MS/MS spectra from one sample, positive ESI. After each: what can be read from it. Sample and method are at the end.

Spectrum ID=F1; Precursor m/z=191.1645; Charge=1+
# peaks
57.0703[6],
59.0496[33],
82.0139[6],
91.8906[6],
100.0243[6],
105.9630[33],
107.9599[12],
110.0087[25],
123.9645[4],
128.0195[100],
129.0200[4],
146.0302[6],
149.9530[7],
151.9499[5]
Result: Ion C10H23O3+, likely [M+H]+ of C10H22O3; structure open. Some main peaks are unassigned, so the spectrum may be mixed. Retention time: 220 s.

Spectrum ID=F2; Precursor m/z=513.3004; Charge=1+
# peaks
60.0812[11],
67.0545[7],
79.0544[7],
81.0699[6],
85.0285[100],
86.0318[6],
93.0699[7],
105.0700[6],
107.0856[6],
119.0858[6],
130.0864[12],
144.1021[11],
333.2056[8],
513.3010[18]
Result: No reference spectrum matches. No confident formula. Fragments with one fitting formula: 144.1021 C7H14NO2+, 130.0864 C6H12NO2+, 119.0858 C9H11+, 107.0856 C8H11+, 105.0700 C8H9+, 93.0699 C7H9+, 85.0285 C4H5O2+, 81.0699 C6H9+, 79.0544 C6H7+, 67.0545 C5H7+, 60.0812 C3H10N+. Often a marker: 85.0285 (the acylcarnitine marker); isomers are possible. Retention time: 221 s.

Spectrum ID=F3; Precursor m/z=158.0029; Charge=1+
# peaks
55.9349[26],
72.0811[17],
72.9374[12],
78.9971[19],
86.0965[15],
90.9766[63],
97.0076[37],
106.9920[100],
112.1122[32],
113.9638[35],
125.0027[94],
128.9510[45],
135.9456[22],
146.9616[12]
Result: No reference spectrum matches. No confident formula. Retention time: 221 s.

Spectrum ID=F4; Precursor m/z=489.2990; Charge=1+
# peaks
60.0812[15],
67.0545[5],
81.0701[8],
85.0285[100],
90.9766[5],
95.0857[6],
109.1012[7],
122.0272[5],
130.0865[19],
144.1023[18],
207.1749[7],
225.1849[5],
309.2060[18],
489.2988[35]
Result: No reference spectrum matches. Formula candidates: C24H45N2O6S+ (score 0.37, explains 90%). Fragments with one fitting formula: 144.1023 C7H14NO2+, 130.0865 C6H12NO2+, 109.1012 C8H13+, 95.0857 C7H11+, 85.0285 C4H5O2+, 81.0701 C6H9+, 67.0545 C5H7+, 60.0812 C3H10N+. Often a marker: 85.0285 (the acylcarnitine marker); isomers are possible. Retention time: 223 s.

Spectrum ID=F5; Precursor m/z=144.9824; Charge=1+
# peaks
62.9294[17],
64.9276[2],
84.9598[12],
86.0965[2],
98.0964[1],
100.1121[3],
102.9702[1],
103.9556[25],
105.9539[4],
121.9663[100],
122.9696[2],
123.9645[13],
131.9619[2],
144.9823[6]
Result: Likely inorganic or metal-containing ion. Estimated probability 0.80. Retention time: 224 s.

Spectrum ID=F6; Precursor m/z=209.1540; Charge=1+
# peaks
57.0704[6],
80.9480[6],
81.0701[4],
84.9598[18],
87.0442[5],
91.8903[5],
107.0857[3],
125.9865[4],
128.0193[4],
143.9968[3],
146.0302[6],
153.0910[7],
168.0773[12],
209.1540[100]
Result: Tentative composition C13H21O2+. This scan alone may not settle the call. Retention time: 226 s.

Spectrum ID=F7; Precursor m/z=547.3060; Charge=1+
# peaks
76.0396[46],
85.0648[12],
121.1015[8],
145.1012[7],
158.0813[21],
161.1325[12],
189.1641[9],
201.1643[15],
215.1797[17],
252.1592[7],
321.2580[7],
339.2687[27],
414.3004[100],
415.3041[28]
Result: The ion is C26H47N2O8S+. Class: Steroids and steroid derivatives. Estimated probability 0.92. Retention time: 227 s.
Assigned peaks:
  76.0396 = C2H6NO2+
  85.0648 = C5H9O+
  121.1015 = C9H13+
  145.1012 = C11H13+
  158.0813 = C7H12NO3+
  161.1325 = C12H17+
  189.1641 = C14H21+
  201.1643 = C15H21+
  215.1797 = C16H23+
  252.1592 = C14H22NO3+
  339.2687 = C24H35O+

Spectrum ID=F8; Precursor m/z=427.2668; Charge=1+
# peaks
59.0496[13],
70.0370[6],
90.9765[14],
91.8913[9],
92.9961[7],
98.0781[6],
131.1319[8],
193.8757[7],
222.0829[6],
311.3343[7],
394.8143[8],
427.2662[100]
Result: The ion is C21H40NaO7+. This ion alone may not settle the call. Retention time: 228 s.

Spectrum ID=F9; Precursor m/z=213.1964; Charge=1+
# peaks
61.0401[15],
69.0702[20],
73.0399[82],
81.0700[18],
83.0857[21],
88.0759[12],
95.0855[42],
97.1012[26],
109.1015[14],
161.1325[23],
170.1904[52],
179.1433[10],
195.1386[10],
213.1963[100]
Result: Ion C12H25N2O+, likely [M+H]+ of C12H24N2O; structure open. Estimated probability 0.77. Retention time: 228 s.
Assigned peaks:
  69.0702 = C5H9+
  73.0399 = C2H5N2O+
  81.0700 = C6H9+
  83.0857 = C6H11+
  88.0759 = C4H10NO+
  95.0855 = C7H11+
  97.1012 = C7H13+
  109.1015 = C8H13+
  170.1904 = C11H24N+ loss of HNCO
  213.1963 = precursor
Structure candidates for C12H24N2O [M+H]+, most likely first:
  C=CCCCCCCCCCNC(N)=O (in silico): 0.20
  not listed: 0.80

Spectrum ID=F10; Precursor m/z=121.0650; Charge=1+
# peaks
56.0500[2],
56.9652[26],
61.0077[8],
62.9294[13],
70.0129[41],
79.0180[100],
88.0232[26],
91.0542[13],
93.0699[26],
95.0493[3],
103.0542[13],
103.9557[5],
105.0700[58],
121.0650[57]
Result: The ion is C8H9O+. Retention time: 228 s.

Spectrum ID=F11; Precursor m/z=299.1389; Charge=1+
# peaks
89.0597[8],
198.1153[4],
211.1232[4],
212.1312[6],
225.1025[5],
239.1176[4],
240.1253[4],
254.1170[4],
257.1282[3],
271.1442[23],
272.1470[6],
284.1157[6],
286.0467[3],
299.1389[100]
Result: Ion C17H19N2O3+, likely [M+H]+ of C17H18N2O3; structure open. This scan alone may not settle the call. Estimated probability 0.77. Retention time: 230 s.
Assigned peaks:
  198.1153 = C13H14N2+•
  211.1232 = C14H15N2+ loss of C3H4O3
  212.1312 = C14H16N2+•
  225.1025 = C14H13N2O+ loss of C3H6O2
  239.1176 = C15H15N2O+ loss of C2H4O2
  240.1253 = C15H16N2O+•
  254.1170 = C16H16NO2+ loss of CH3NO
  257.1282 = C15H17N2O2+ loss of C2H2O
  271.1442 = C16H19N2O2+ loss of CO
  284.1157 = C16H16N2O3+•
  299.1389 = precursor

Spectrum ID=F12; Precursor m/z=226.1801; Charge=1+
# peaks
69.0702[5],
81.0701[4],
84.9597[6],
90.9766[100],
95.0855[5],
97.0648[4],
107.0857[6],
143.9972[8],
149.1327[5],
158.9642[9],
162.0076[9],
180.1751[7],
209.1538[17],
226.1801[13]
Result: Tentative composition C13H24NO2+. Some main peaks are unassigned, so the spectrum may be mixed. Retention time: 231 s.

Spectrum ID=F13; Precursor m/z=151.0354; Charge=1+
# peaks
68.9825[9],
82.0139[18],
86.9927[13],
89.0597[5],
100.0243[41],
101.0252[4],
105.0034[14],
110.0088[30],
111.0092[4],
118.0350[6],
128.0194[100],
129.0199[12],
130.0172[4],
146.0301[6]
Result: Probably not a sample metabolite as such: magnesium adduct ion, MgC5H7N2O2+. Estimated probability 0.79. Retention time: 233 s.

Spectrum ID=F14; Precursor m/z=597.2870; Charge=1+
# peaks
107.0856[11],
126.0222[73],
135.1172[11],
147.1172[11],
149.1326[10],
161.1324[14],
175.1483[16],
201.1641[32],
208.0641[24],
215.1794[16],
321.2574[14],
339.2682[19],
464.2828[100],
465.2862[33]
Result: The ion is C26H49N2O9S2+. Class: Steroids and steroid derivatives. Estimated probability 0.99. Retention time: 236 s.
Assigned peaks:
  107.0856 = C8H11+
  126.0222 = C2H8NO3S+
  135.1172 = C10H15+
  147.1172 = C11H15+
  149.1326 = C11H17+
  161.1324 = C12H17+
  175.1483 = C13H19+
  201.1641 = C15H21+
  208.0641 = C7H14NO4S+
  215.1794 = C16H23+
  339.2682 = C24H35O+

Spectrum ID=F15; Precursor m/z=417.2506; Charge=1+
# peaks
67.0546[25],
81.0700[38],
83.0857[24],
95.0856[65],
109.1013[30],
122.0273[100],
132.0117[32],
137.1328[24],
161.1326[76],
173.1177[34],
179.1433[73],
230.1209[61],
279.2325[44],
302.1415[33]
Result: Tentative composition C22H33N4O4+. The call may need more than this one scan. Estimated probability 0.55. Retention time: 236 s.
Assigned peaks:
  67.0546 = C5H7+
  81.0700 = C6H9+
  83.0857 = C6H11+
  95.0856 = C7H11+
  109.1013 = C8H13+
  137.1328 = C10H17+
  161.1326 = C12H17+
  173.1177 = C9H17O3+
  179.1433 = C12H19O+
  279.2325 = C18H31O2+
  302.1415 = C20H18N2O+•

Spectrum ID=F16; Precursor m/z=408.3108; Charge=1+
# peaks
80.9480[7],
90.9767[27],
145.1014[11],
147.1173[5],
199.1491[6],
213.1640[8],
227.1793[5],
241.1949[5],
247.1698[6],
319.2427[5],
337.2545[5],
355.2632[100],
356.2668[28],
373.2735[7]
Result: [M+NH4]+ of C24H38O4; a weak lead is 7alpha-hydroxy-3-oxo-5beta-cholan-24-oate, CC(CCC(=O)O)C1CCC2C3C(O)CC4CC(=O)CCC4(C)C3CCC12C or something close to it. Class: Steroids and steroid derivatives. Estimated probability 0.65. Retention time: 237 s.
Assigned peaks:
  145.1014 = C11H13+
  147.1173 = C11H15+
  199.1491 = C15H19+
  213.1640 = C16H21+
  247.1698 = C16H23O2+
  319.2427 = C24H31+ loss of H11NO4
  355.2632 = C24H35O2+ loss of 2 H2O + NH3
  373.2735 = C24H37O3+ loss of H2O + NH3
Structure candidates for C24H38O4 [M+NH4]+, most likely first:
  Apocholic acid, CC(CCC(=O)O)C1CCC2=C3CCC4CC(O)CCC4(C)C3CC(O)C21C: 0.30
  7alpha-hydroxy-3-oxo-5beta-cholan-24-oate, CC(CCC(=O)O)C1CCC2C3C(O)CC4CC(=O)CCC4(C)C3CCC12C: 0.12
  not listed: 0.58

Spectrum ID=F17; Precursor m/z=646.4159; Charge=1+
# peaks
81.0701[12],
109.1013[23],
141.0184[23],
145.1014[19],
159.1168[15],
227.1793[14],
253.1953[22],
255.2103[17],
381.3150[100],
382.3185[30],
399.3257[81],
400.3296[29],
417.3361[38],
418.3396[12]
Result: Ion C33H60NO11+, likely [M+NH4]+ of C33H56O11; structure open. Retention time: 239 s.

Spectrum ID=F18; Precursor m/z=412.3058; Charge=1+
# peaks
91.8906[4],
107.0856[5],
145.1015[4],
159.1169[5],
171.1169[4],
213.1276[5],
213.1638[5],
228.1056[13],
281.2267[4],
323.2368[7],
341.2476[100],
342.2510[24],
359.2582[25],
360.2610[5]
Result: Tentatively Norcholic acid, CC(CC(=O)O)C1CCC2C3C(O)CC4CC(O)CCC4(C)C3CC(O)C12C (C23H38O5, [M+NH4]+). Class: Steroids and steroid derivatives. Estimated probability 0.52. Retention time: 240 s.
Assigned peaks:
  107.0856 = C8H11+
  159.1169 = C12H15+
  213.1276 = C15H17O+
  213.1638 = C16H21+
  281.2267 = C21H29+
  323.2368 = C23H31O+ loss of H11NO4
  341.2476 = C23H33O2+ loss of H9NO3
  359.2582 = C23H35O3+ loss of 2 H2O + NH3
Structure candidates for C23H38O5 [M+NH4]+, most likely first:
  Norcholic acid, CC(CC(=O)O)C1CCC2C3C(O)CC4CC(O)CCC4(C)C3CC(O)C12C: 0.52
  CC(CCC(=O)O)C1CCC2C1C(O)CC1C2C(O)CC2CC(O)CCC21C: 0.08
  CC(CCC(=O)O)C1CCC2C3C(O)CC4CC(O)CCC4C3CC(O)C12C: 0.05
  Noravicholic acid, CC(CC(=O)O)C1C(O)CC2C3C(O)CC4CC(O)CCC4(C)C3CCC21C: 0.04
  CC(CCC(=O)O)C1C(O)CC2C1CCC1C2C(O)CC2CC(O)CCC21C: 0.04
  not listed: 0.27

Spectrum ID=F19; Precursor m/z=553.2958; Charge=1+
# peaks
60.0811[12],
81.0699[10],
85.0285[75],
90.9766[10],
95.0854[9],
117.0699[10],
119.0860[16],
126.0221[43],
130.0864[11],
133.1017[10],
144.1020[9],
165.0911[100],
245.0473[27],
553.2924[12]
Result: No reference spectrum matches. No confident formula. Fragments with one fitting formula: 144.1020 C7H14NO2+, 133.1017 C10H13+, 130.0864 C6H12NO2+, 119.0860 C9H11+, 117.0699 C9H9+, 95.0854 C7H11+, 85.0285 C4H5O2+, 81.0699 C6H9+, 60.0811 C3H10N+. Often a marker: 85.0285 (the acylcarnitine marker); isomers are possible. Retention time: 244 s.

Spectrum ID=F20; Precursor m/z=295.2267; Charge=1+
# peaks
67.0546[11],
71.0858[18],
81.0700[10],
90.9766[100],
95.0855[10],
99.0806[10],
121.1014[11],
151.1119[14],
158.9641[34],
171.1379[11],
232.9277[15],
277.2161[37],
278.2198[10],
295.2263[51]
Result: Ion C18H31O3+, likely [M+H]+ of C18H30O3; structure open. Retention time: 246 s.

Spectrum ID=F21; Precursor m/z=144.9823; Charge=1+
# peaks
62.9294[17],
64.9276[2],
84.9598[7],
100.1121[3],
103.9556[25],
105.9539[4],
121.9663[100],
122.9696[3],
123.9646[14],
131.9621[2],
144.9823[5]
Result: Likely inorganic or metal-containing ion. Estimated probability 0.80. Retention time: 247 s.

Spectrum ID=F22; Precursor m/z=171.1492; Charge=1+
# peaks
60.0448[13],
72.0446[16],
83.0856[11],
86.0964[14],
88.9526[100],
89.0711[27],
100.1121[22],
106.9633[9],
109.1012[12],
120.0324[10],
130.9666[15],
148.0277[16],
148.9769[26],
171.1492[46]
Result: Tentative composition C9H19N2O+. Retention time: 248 s.

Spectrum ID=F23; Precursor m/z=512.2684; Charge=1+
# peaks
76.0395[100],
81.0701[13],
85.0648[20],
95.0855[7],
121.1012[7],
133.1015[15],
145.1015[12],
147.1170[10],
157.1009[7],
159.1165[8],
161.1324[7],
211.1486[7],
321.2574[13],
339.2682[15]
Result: Ion C26H42NO7S+, likely [M+H]+ of C26H41NO7S; structure open. Estimated probability 0.70. Retention time: 249 s.
Assigned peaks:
  76.0395 = C2H6NO2+
  81.0701 = C6H9+
  85.0648 = C5H9O+
  95.0855 = C7H11+
  121.1012 = C9H13+
  133.1015 = C10H13+
  145.1015 = C11H13+
  147.1170 = C11H15+
  157.1009 = C12H13+
  159.1165 = C12H15+
  161.1324 = C12H17+
  211.1486 = C16H19+
  321.2574 = C24H33+
  339.2682 = C24H35O+
Structure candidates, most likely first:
  CC(CCC(=O)NCC(=O)O)C1CCC2C3CC=C4CC(OS(=O)(=O)O)CCC4(C)C3CCC12C as [M+H]+: 0.27
  CC(CCC(=O)NCC(=O)O)C1CCC2C3C(O)CC4CC(OS(=O)(=O)O)CCC4(C)C3CCC12C as [M+H-H2O]+: 0.05
  not listed: 0.68

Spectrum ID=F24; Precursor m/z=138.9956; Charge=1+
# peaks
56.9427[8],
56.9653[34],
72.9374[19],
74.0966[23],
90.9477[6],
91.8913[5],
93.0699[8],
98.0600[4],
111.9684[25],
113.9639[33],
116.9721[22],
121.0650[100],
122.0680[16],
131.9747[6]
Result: Likely inorganic or metal-containing ion. Estimated probability 0.80. Retention time: 249 s.

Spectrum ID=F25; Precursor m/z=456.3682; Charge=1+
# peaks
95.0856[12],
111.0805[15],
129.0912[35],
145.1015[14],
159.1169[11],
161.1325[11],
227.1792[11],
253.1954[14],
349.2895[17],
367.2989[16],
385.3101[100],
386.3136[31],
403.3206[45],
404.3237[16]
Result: [M+NH4]+ of C26H46O5; a weak lead is CC(O)C(O)CCC(C)C1CCC2C3C(O)CC4CC(O)CCC4(C)C3CC(O)C12C or something close to it. Estimated probability 0.52. Retention time: 251 s.
Assigned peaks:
  95.0856 = C7H11+
  111.0805 = C7H11O+
  129.0912 = C7H13O2+
  145.1015 = C11H13+
  159.1169 = C12H15+
  161.1325 = C12H17+
  227.1792 = C17H23+
  367.2989 = C26H39O+ loss of H11NO4
  385.3101 = C26H41O2+ loss of H9NO3
  403.3206 = C26H43O3+ loss of 2 H2O + NH3
Structure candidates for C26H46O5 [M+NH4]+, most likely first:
  CC(O)C(O)CCC(C)C1CCC2C3C(O)CC4CC(O)CCC4(C)C3CC(O)C12C: 0.22
  CC(CCC(O)CCO)C1CCC2C3C(O)CC4CC(O)CCC4(C)C3CC(O)C12C: 0.13
  not listed: 0.65

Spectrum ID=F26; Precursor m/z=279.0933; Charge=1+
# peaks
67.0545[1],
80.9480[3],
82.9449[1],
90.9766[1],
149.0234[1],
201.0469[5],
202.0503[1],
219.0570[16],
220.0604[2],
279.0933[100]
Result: Tentative composition C18H16OP+. Retention time: 253 s.

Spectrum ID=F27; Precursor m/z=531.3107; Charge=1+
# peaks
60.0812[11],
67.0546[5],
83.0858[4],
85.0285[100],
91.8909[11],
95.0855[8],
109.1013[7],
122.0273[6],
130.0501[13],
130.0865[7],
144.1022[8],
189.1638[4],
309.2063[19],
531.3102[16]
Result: Tentative composition C26H47N2O7S+. This ion alone may not settle the call. Estimated probability 0.55. Retention time: 254 s.
Assigned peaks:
  60.0812 = C3H10N+
  67.0546 = C5H7+
  83.0858 = C6H11+
  85.0285 = C4H5O2+
  95.0855 = C7H11+
  109.1013 = C8H13+
  122.0273 = C3H8NO2S+
  130.0501 = C5H8NO3+
  130.0865 = C6H12NO2+
  144.1022 = C7H14NO2+
  189.1638 = C14H21+
  309.2063 = C18H29O4+
  531.3102 = precursor

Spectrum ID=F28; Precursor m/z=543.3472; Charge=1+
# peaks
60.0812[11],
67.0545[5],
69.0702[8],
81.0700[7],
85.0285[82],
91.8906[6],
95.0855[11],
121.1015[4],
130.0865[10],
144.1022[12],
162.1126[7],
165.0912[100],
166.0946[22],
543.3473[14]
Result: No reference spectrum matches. Formula candidates: C28H51N2O6S+ (score 0.14, explains 88%). Fragments with one fitting formula: 162.1126 C7H16NO3+, 144.1022 C7H14NO2+, 130.0865 C6H12NO2+, 95.0855 C7H11+, 85.0285 C4H5O2+, 81.0700 C6H9+, 69.0702 C5H9+, 60.0812 C3H10N+. Often a marker: 85.0285 (the acylcarnitine marker); isomers are possible. Retention time: 254 s.

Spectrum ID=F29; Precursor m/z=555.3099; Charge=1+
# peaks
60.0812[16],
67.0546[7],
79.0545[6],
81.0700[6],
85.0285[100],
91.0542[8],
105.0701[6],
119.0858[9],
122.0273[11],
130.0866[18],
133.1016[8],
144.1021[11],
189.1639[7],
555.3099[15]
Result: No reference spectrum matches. Formula candidates: C28H47N2O7S+ (score 0.61, explains 96%). If C28H47N2O7S+: fragments: 189.1639 C14H21+, 144.1021 C7H14NO2+, 133.1016 C10H13+, 130.0866 C6H12NO2+, 122.0273 C3H8NO2S+, 119.0858 C9H11+, 105.0701 C8H9+, 91.0542 C7H7+, 85.0285 C4H5O2+, 81.0700 C6H9+, 79.0545 C6H7+, 67.0546 C5H7+, 60.0812 C3H10N+. Retention time: 254 s.

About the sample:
Organism: Homo sapiens
MS platform: Q Exactive
Study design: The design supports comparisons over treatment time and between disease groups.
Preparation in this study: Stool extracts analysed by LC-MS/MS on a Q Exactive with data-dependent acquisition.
Time: week 0
Clinical group: inflammatory bowel disease
Material: feces
Study: Untargeted Metabolomics Samples UCSD
Tags: untargeted metabolomics, LCMS
Repository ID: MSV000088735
